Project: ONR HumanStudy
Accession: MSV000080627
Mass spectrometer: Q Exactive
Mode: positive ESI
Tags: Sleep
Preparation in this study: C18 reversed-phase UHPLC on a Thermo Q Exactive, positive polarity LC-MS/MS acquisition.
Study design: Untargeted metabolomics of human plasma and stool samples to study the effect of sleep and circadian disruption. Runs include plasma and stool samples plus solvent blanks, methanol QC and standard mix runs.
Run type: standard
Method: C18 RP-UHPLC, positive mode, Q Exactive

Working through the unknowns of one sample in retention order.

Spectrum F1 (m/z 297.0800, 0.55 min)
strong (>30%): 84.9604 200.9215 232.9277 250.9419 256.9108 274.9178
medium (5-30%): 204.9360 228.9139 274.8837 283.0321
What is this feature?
Likely inorganic or metal-containing ion. (p = 0.80)

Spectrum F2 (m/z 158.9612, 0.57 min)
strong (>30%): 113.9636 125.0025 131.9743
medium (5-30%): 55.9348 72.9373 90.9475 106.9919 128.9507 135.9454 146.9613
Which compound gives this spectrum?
Likely inorganic or metal-containing ion. (p = 0.80)

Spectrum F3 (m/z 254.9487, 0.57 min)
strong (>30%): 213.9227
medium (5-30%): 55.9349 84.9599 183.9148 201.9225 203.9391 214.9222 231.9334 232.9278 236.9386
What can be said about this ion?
Likely inorganic or metal-containing ion. (p = 0.80)

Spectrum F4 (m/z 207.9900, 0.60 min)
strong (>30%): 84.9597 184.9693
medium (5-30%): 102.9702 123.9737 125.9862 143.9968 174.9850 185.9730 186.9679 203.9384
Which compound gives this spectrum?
Likely inorganic or metal-containing ion. (p = 0.80)

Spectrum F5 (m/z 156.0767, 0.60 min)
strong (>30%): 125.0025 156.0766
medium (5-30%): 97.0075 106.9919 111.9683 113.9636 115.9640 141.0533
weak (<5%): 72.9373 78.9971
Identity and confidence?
Ion formula probably C6H10N3O2+. Much of the strong signal is not assigned to this ion.

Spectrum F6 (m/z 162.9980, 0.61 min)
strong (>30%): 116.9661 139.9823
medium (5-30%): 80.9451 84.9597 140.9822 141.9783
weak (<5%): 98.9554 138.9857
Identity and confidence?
Likely inorganic or metal-containing ion. (p = 0.80)

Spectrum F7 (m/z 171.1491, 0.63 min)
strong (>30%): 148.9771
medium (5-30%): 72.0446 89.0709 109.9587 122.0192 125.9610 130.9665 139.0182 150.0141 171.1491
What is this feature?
Ion formula probably C9H19N2O+. A better scan would help confirm this. Much of the strong signal is not assigned to this ion.

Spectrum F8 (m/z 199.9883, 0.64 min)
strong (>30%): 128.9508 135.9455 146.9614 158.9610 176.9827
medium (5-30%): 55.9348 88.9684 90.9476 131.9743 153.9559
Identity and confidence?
Likely inorganic or metal-containing ion. (p = 0.80)
